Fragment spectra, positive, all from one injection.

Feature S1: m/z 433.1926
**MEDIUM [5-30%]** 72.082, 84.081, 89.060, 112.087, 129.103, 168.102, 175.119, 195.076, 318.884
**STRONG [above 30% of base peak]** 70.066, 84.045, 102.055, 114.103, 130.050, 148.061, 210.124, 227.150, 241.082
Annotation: By mass alone: 130.050 C5H8NO3+, 129.103 C6H13N2O+, 114.103 C5H12N3+, 112.087 C5H10N3+, 102.055 C4H8NO2+, 89.060 C4H9O2+, 84.081 C5H10N+, 84.045 C4H6NO+, 72.082 C4H10N+, 70.066 C4H8N+. Often a marker: 89.060 (polyethylene glycol unit), 84.081 (lysine or pipecolate immonium), 84.045 (glutamate or glutamine fragment); isomers are possible. Candidate ion formulas, none certain: C17H29N4O9+ (score 0.13, explains 86%). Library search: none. Retention time: 11.6 min. Energy setting: 35.

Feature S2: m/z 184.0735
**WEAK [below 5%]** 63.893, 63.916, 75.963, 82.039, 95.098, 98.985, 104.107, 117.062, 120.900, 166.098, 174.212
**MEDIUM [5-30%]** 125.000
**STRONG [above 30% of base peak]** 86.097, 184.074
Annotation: Composition C5H15NO4P+; not identified further. This scan alone may not settle the call. Retention time: 11.6 min. Energy setting: 35.
Annotated peaks: m/z 184.074 precursor; m/z 125.000 C2H6O4P+ (loss of C3H9N); m/z 104.107 C5H14NO+ (loss of HPO3); m/z 98.985 H4O4P+ (loss of C5H11N); m/z 86.097 C5H12N+ (loss of H3PO4)

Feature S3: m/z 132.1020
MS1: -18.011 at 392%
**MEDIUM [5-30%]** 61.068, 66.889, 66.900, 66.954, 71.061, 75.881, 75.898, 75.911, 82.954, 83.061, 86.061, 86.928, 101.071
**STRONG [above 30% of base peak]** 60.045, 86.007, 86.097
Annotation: Ion formula probably C6H14NO2+. May be an in-source fragment. Retention time: 11.6 min. Energy setting: 35.

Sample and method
Organism: Bacteroides fragilis
MS platform: Thermo Q-Exactive HF
Strain: ATCC 25285
Time: 24 h
Method: HILIC-HRMS
Treatment: 13C-labelled inulin tracer
Material: microbial cells
Title: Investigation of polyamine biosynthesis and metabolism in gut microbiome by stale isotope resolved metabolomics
